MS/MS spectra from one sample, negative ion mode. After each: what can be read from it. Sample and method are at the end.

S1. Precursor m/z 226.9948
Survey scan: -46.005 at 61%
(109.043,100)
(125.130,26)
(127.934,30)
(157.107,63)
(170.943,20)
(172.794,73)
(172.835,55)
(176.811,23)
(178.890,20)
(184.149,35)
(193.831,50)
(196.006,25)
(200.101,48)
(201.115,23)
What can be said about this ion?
Best ion formula, uncertain: C7H3N2O7-. Much of the strong signal is not assigned to this ion. Eluted at 0.4 min. Energy setting: 40.

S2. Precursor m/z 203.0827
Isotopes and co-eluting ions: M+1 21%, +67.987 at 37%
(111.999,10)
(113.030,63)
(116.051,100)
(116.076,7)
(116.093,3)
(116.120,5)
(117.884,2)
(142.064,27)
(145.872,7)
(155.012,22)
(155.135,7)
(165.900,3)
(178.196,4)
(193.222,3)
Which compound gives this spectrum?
[M-H]- of C11H12N2O2; a weak lead is Tryptophan, NC(Cc1c[nH]c2ccccc12)C(=O)O or something close to it. Much of the strong signal is not assigned to this ion. Eluted at 1.2 min. Energy setting: 20.

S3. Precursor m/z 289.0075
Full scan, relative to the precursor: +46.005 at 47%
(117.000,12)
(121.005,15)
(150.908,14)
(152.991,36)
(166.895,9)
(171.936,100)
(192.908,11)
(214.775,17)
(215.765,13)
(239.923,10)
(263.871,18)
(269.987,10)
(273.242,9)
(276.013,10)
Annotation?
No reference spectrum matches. Formula: undetermined. Eluted at 0.5 min. Energy setting: 40.

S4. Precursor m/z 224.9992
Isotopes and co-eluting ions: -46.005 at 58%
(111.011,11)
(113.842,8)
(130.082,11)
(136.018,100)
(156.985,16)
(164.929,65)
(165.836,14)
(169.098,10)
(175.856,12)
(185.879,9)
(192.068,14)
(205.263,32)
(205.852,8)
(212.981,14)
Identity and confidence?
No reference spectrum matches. Formula: undetermined. Eluted at 1.7 min. Energy setting: 20.

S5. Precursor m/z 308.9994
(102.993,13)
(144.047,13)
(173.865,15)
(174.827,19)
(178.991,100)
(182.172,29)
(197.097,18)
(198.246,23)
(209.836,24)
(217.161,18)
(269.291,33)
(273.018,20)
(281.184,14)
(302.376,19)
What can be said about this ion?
Best ion formula, uncertain: C14H10ClO4S-. Much of the strong signal is not assigned to this ion. Eluted at 0.8 min. Energy setting: 40.

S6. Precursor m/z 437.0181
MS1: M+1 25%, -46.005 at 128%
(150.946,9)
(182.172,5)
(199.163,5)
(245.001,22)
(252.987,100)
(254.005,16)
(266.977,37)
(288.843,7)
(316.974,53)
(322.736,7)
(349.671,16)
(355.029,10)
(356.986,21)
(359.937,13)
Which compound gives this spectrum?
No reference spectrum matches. Ranked ion formulas (unconfirmed): C18H18BrN2O4S-, score 0.26. Eluted at 0.3 min. Energy setting: 20.

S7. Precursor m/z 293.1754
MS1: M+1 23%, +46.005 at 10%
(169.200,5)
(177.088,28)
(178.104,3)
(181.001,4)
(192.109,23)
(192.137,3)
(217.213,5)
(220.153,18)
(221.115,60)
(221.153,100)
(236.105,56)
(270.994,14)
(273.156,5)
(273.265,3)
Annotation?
Ion C17H25O4-, likely [M-H]- of C17H26O4; structure open. Likely class: Prenol lipids. Eluted at 1.8 min. Energy setting: 20.
Fragment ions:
  221.153 C14H21O2- (C3H4O2 lost)
  236.105 C13H16O4-•

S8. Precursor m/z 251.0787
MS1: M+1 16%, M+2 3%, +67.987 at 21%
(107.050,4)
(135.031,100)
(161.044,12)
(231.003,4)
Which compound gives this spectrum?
[M-H]- of C10H12N4O4; a weak lead is Deoxyinosine, O=c1[nH]cnc2c1ncn2C1CC(O)C(CO)O1 or something close to it. Eluted at 1.1 min. Energy setting: 20.
Candidates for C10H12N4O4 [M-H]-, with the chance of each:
  Deoxyinosine, O=c1[nH]cnc2c1ncn2C1CC(O)C(CO)O1, p=0.41
  O=c1[nH]cnc2c1ncn2C1OC(CO)CC1O, p=0.10
  9-(2,3,4-trihydroxycyclopentyl)-1H-purin-6-one, O=c1[nH]cnc2c1ncn2C1CC(O)C(O)C1O, p=0.06
  O=c1[nH]cnc2c1cnn2C1CC(O)C(CO)O1, p=0.06
  O=c1[nH]cnc2c1ncn2C1COC(CO)C1O, p=0.05
  something else, p=0.32
Fragment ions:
  107.050 C7H7O-
  135.031 C5H3N4O-

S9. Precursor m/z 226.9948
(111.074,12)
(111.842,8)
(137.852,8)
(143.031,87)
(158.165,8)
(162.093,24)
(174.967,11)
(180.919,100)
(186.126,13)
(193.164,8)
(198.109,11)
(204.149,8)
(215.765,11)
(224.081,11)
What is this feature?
Best ion formula, uncertain: C7H3N2O7-. Much of the strong signal is not assigned to this ion. Eluted at 2.7 min. Energy setting: 20.

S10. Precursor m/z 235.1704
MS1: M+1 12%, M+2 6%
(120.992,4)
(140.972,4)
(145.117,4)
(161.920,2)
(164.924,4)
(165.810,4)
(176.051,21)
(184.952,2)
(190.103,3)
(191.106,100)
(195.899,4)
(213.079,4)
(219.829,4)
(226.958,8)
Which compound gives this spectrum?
The ion is C15H23O2-. Eluted at 1.2 min. Energy setting: 20.

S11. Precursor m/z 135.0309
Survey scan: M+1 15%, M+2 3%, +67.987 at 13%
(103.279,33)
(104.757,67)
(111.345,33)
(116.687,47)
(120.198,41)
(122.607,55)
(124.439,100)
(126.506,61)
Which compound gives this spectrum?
The ion is C5H3N4O-. Possibly formed in the source. Much of the strong signal is not assigned to this ion. Eluted at 1.1 min. Energy setting: 40.

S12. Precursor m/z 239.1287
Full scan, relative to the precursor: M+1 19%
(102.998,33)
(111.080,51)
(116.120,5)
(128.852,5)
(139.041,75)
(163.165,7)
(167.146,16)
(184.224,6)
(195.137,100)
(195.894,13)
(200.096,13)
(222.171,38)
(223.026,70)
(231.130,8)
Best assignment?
Best ion formula, uncertain: C13H19O4-. Much of the strong signal is not assigned to this ion. Eluted at 1.5 min. Energy setting: 20.

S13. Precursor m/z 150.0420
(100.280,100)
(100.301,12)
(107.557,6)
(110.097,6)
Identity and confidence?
The ion is C5H4N5O-. Possibly formed in the source. Much of the strong signal is not assigned to this ion. Eluted at 1.1 min. Energy setting: 40.

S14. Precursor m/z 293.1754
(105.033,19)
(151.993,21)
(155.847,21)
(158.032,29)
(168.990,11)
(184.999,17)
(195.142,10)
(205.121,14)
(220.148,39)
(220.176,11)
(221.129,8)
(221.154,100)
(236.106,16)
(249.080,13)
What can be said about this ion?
Ion C17H25O4-, likely [M-H]- of C17H26O4; structure open. Much of the strong signal is not assigned to this ion. Eluted at 1.3 min. Energy setting: 20.

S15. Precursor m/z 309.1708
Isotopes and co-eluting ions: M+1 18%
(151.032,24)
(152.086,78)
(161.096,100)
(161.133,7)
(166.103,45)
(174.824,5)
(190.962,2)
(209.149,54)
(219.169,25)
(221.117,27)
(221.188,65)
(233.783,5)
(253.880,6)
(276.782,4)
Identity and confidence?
The ion is C17H25O5-. Much of the strong signal is not assigned to this ion. Eluted at 1.5 min. Energy setting: 20.

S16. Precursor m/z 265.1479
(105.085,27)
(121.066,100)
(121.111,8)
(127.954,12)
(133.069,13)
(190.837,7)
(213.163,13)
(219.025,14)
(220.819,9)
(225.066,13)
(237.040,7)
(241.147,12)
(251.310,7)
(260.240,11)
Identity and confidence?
Best ion formula, uncertain: C12H25O4S-. Eluted at 3.2 min. Energy setting: 40.
Fragment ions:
  121.066 C8H9O-
  133.069 C6H13OS-

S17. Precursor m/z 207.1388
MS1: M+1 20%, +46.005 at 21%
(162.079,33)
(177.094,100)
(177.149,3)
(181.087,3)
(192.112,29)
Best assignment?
Best ion formula, uncertain: C13H19O2-. Much of the strong signal is not assigned to this ion. Eluted at 1.5 min. Energy setting: 20.

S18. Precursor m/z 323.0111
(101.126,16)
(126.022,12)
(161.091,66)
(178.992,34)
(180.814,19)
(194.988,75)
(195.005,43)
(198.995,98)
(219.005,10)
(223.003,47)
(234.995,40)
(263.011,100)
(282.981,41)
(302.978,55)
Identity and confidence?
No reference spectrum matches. Ranked ion formulas (unconfirmed): C10H12ClN2O6S-, score 0.16. Eluted at 3.3 min. Energy setting: 20.

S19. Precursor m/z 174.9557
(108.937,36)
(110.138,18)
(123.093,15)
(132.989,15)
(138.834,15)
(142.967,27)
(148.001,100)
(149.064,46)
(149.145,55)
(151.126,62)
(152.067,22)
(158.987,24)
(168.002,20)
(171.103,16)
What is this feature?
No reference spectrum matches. Formula: undetermined. Eluted at 1.9 min. Energy setting: 20.

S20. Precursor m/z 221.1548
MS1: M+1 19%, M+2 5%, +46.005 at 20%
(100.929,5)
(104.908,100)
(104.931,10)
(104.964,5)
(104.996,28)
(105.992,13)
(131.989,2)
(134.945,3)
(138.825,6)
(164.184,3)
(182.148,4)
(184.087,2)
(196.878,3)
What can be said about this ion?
The ion is C14H21O2-. Possibly formed in the source. Much of the strong signal is not assigned to this ion. Eluted at 1.4 min. Energy setting: 20.

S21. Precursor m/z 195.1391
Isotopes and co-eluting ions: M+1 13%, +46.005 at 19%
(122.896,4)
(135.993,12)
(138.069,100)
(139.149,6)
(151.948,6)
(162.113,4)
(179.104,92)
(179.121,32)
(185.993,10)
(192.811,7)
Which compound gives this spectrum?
The ion is C12H19O2-. Much of the strong signal is not assigned to this ion. Eluted at 1.3 min. Energy setting: 20.

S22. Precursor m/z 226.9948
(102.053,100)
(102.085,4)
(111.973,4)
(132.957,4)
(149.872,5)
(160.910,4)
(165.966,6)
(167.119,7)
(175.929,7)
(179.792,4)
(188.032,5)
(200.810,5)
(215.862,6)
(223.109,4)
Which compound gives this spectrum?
Best ion formula, uncertain: C7H3N2O7-. Much of the strong signal is not assigned to this ion. Eluted at 1.0 min. Energy setting: 40.

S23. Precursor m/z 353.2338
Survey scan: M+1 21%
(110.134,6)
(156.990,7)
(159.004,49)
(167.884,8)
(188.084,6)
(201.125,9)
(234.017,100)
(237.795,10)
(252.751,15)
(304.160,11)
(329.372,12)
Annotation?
Best ion formula, uncertain: C20H33O5-. This scan alone may not settle the call. Much of the strong signal is not assigned to this ion. Eluted at 1.3 min. Energy setting: 40.

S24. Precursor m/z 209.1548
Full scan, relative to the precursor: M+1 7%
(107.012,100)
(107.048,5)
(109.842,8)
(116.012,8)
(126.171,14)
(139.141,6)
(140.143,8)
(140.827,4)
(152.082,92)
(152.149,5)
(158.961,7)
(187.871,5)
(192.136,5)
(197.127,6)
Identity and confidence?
Best ion formula, uncertain: C13H21O2-. Much of the strong signal is not assigned to this ion. Eluted at 1.4 min. Energy setting: 20.

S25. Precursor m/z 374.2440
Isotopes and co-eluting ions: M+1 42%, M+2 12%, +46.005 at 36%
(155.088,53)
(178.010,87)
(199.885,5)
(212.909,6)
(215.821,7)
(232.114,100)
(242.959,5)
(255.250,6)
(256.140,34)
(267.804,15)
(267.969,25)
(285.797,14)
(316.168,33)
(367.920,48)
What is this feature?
Best ion formula, uncertain: C21H32N3O3-. This ion alone may not settle the call. Much of the strong signal is not assigned to this ion. Eluted at 1.4 min. Energy setting: 40.

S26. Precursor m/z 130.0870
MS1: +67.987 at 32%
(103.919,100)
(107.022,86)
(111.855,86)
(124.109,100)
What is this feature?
Best ion formula, uncertain: C6H12NO2-. Much of the strong signal is not assigned to this ion. Eluted at 1.2 min. Energy setting: 40.

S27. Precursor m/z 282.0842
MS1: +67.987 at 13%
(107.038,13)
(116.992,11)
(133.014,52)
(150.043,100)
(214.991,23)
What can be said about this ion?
Tentatively Guanosine, Nc1nc2c(ncn2C2OC(CO)C(O)C2O)c(=O)[nH]1 (C10H13N5O5, [M-H]-). Likely class: Purine nucleosides. Eluted at 1.1 min. Energy setting: 20.
Candidates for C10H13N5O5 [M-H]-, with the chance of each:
  Guanosine, Nc1nc2c(ncn2C2OC(CO)C(O)C2O)c(=O)[nH]1, p=0.63
  Crotonoside, Nc1nc(O)nc2c1ncn2C1OC(CO)C(O)C1O, p=0.06
  something else, p=0.31
Fragment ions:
  107.038 C6H5NO-•
  133.014 C4H5O5-
  150.043 C7H6N2O2-•

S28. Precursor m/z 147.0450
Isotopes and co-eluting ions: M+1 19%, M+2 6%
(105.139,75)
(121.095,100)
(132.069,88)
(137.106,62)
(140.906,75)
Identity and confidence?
The ion is C9H7O2-. Much of the strong signal is not assigned to this ion. Eluted at 1.2 min. Energy setting: 20.

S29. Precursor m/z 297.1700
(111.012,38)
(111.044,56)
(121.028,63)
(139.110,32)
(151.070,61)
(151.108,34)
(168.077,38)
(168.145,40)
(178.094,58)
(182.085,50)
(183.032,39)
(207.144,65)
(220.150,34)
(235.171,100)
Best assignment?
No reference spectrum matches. Formula: undetermined. Eluted at 1.3 min. Energy setting: 20.

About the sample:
Mass spectrometer: Agilent 6560 Ion Mobility
Preparation in this study: Cell lysis, methanol protein precipitation, MTBE liquid-liquid extraction with SPLASH LIPIDOMIX; hydrophobic phase analysed by reversed-phase LC-MS (Hypersil GOLD aQ) on Agilent 6560 ion mobility, negative mode.
Run details: method: negative mode, DDA, reversed phase lipidomics; run type: pooled QC; material: Kidney; chromatography: Reversed phase; Thermo Hypersil GOLD aQ (100 x 2.1mm,1.9um)
Dataset: Hypertonic stress promotes intracellular lipid accumulation via glutamine anaplerosis
Accession: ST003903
